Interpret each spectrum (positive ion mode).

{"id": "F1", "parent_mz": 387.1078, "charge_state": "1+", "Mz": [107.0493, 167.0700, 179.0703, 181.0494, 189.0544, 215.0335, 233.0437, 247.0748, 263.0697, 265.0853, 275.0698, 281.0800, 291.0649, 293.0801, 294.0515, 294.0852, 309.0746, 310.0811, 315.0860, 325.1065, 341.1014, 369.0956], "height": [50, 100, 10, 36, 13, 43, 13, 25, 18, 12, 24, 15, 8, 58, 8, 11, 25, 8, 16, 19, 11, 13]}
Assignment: Small ions: 107.0493 C7H7O+. No formula scored well. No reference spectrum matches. Elutes at 7.7 min.

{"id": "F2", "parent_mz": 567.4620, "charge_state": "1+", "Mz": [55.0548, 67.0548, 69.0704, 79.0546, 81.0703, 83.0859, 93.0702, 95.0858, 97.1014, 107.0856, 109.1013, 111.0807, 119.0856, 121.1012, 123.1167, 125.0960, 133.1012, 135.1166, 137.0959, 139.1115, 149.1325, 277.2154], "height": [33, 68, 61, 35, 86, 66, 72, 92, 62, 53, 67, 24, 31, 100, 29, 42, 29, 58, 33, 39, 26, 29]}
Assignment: Small ions: 125.0960 C8H13O+, 119.0856 C9H11+, 111.0807 C7H11O+, 109.1013 C8H13+, 107.0856 C8H11+, 97.1014 C7H13+, 95.0858 C7H11+, 93.0702 C7H9+, 83.0859 C6H11+, 81.0703 C6H9+, 79.0546 C6H7+, 69.0704 C5H9+, 67.0548 C5H7+, 55.0548 C4H7+. No formula scored well. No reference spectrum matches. Elutes at 7.7 min.

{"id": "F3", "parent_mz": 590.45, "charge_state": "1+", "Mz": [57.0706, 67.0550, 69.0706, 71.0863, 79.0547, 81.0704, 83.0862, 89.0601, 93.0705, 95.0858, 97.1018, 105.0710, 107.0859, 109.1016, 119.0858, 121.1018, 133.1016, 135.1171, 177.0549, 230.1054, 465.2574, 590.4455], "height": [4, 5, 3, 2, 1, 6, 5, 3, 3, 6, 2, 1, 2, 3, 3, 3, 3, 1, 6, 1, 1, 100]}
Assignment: Small ions: 119.0858 C9H11+, 109.1016 C8H13+, 107.0859 C8H11+, 97.1018 C7H13+, 95.0858 C7H11+, 93.0705 C7H9+, 89.0601 C4H9O2+, 83.0862 C6H11+, 81.0704 C6H9+, 79.0547 C6H7+, 71.0863 C5H11+, 69.0706 C5H9+, 67.0550 C5H7+, 57.0706 C4H9+. No formula scored well. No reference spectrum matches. Elutes at 7.7 min.

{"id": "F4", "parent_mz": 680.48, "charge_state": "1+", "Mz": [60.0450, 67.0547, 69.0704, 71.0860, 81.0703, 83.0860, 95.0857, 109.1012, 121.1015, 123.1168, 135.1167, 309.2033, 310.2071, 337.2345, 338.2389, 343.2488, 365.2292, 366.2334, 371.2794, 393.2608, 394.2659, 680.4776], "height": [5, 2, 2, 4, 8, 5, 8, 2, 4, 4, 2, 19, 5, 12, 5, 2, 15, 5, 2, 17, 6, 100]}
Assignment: Small ions: 109.1012 C8H13+, 95.0857 C7H11+, 83.0860 C6H11+, 81.0703 C6H9+, 71.0860 C5H11+, 69.0704 C5H9+, 67.0547 C5H7+, 60.0450 C2H6NO+. No formula scored well. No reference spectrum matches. Elutes at 7.7 min.

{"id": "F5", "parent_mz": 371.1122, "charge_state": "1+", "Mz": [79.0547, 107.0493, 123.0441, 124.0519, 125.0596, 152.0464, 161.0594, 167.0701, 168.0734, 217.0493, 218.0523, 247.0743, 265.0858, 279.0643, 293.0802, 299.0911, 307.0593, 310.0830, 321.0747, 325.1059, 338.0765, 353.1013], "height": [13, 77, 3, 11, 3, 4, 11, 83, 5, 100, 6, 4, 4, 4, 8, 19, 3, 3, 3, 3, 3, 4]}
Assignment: Small ions: 107.0493 C7H7O+, 79.0547 C6H7+. No formula scored well. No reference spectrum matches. Elutes at 7.8 min.

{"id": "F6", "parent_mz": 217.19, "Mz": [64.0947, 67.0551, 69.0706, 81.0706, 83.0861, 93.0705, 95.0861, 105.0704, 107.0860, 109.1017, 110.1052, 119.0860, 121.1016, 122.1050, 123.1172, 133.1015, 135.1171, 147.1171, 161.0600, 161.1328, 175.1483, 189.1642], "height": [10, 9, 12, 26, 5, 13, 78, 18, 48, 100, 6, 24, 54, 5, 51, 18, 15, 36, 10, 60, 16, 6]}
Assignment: Small ions: 83.0861 C6H11+, 69.0706 C5H9+. No formula scored well. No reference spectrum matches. Elutes at 7.8 min.

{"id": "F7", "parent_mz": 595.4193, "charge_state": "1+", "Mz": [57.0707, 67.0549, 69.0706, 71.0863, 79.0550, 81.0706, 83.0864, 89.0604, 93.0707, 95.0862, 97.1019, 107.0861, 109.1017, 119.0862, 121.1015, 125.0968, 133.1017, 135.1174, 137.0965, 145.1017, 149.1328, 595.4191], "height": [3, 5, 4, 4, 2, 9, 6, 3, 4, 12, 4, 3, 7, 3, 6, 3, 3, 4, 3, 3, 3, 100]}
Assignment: Small ions: 145.1017 C11H13+, 137.0965 C9H13O+, 125.0968 C8H13O+, 119.0862 C9H11+, 109.1017 C8H13+, 107.0861 C8H11+, 97.1019 C7H13+, 95.0862 C7H11+, 93.0707 C7H9+, 89.0604 C4H9O2+, 81.0706 C6H9+, 79.0550 C6H7+, 69.0706 C5H9+, 67.0549 C5H7+. No formula scored well. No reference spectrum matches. Elutes at 7.8 min.

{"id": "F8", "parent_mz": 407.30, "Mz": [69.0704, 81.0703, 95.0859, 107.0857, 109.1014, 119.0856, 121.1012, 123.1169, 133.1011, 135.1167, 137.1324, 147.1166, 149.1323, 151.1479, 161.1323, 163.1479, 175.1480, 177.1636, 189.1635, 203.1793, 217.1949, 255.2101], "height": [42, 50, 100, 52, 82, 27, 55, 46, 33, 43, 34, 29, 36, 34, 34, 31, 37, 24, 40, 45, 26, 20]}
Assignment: Small ions: 163.1479 C12H19+, 151.1479 C11H19+, 137.1324 C10H17+, 119.0856 C9H11+, 109.1014 C8H13+, 107.0857 C8H11+, 95.0859 C7H11+, 81.0703 C6H9+, 69.0704 C5H9+. No formula scored well. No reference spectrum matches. Elutes at 7.8 min.

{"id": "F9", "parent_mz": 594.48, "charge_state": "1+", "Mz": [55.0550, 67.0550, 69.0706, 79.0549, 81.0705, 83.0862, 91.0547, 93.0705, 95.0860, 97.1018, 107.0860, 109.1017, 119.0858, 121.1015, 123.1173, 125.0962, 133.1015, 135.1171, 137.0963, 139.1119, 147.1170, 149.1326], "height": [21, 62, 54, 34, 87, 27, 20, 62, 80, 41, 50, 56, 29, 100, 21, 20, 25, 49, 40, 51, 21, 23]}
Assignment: Small ions: 139.1119 C9H15O+, 137.0963 C9H13O+, 125.0962 C8H13O+, 119.0858 C9H11+, 109.1017 C8H13+, 107.0860 C8H11+, 97.1018 C7H13+, 95.0860 C7H11+, 93.0705 C7H9+, 91.0547 C7H7+, 83.0862 C6H11+, 81.0705 C6H9+, 79.0549 C6H7+, 69.0706 C5H9+. No formula scored well. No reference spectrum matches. Elutes at 7.8 min.

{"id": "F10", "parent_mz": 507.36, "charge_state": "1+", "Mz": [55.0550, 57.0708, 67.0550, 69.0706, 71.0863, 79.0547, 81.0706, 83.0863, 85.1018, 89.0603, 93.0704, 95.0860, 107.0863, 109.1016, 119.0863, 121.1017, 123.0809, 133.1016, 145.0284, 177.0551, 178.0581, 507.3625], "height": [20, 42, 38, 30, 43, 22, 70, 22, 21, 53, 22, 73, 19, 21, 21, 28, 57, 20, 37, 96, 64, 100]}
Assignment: Small ions: 123.0809 C8H11O+, 119.0863 C9H11+, 109.1016 C8H13+, 107.0863 C8H11+, 95.0860 C7H11+, 93.0704 C7H9+, 89.0603 C4H9O2+, 85.1018 C6H13+, 81.0706 C6H9+, 79.0547 C6H7+, 71.0863 C5H11+. No formula scored well. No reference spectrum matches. Elutes at 7.9 min.

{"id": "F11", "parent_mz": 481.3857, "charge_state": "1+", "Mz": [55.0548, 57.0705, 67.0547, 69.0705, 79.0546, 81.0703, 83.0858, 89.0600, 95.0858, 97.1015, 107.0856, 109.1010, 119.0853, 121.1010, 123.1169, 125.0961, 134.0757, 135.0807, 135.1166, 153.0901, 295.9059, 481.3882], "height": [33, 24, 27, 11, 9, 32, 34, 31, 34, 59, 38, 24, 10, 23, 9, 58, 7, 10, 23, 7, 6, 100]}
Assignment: Small ions: 135.0807 C9H11O+, 125.0961 C8H13O+, 119.0853 C9H11+, 109.1010 C8H13+, 107.0856 C8H11+, 97.1015 C7H13+, 95.0858 C7H11+, 89.0600 C4H9O2+, 83.0858 C6H11+, 81.0703 C6H9+, 79.0546 C6H7+, 69.0705 C5H9+, 67.0547 C5H7+, 57.0705 C4H9+, 55.0548 C4H7+. No formula scored well. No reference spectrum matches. Elutes at 7.9 min.

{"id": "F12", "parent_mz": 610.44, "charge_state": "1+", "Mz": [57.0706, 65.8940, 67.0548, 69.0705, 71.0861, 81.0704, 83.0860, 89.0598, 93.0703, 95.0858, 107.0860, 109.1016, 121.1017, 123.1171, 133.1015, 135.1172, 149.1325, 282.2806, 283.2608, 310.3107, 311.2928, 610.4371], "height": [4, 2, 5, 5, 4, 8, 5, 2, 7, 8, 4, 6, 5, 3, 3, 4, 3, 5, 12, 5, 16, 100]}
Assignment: Small ions: 109.1016 C8H13+, 107.0860 C8H11+, 95.0858 C7H11+, 93.0703 C7H9+, 89.0598 C4H9O2+, 83.0860 C6H11+, 81.0704 C6H9+, 71.0861 C5H11+, 69.0705 C5H9+, 67.0548 C5H7+, 57.0706 C4H9+. No formula scored well. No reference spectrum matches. Elutes at 8.0 min.

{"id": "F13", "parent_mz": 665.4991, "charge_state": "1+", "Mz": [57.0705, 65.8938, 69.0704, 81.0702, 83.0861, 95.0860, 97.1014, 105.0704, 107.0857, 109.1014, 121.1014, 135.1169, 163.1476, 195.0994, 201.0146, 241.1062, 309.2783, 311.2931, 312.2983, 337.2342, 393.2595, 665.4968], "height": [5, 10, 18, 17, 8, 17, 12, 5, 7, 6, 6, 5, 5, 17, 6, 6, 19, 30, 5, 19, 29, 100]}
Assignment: Small ions: 109.1014 C8H13+, 107.0857 C8H11+, 105.0704 C8H9+, 97.1014 C7H13+, 95.0860 C7H11+, 83.0861 C6H11+, 81.0702 C6H9+, 69.0704 C5H9+, 57.0705 C4H9+. No formula scored well. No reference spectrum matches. Elutes at 8.0 min.

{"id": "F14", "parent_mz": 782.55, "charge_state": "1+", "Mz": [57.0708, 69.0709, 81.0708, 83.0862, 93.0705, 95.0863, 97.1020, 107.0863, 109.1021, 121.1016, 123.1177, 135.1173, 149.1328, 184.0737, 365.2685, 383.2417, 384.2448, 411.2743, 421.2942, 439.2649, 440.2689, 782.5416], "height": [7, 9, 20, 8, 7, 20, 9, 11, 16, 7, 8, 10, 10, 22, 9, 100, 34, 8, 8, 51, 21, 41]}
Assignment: Small ions: 107.0863 C8H11+, 97.1020 C7H13+, 93.0705 C7H9+, 83.0862 C6H11+. No formula scored well. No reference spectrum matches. Elutes at 8.0 min.

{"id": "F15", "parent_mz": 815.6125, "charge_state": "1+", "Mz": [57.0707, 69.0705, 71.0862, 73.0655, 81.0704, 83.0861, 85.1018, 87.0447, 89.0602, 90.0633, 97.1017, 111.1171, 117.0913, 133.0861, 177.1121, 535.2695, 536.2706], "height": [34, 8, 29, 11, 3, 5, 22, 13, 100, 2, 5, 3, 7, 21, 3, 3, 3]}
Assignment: Small ions: 117.0913 C6H13O2+, 97.1017 C7H13+, 89.0602 C4H9O2+, 87.0447 C4H7O2+, 85.1018 C6H13+, 73.0655 C4H9O+, 71.0862 C5H11+, 69.0705 C5H9+. No formula scored well. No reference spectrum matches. Elutes at 8.1 min.

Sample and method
Species: Euphorbiaceae
MS platform: Q-Exactive Plus
Preparation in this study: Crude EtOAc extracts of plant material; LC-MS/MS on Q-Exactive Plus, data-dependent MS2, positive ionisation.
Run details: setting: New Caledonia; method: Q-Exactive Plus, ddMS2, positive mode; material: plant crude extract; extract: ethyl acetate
Dataset: New Caledonian Euphorbiaceae part2
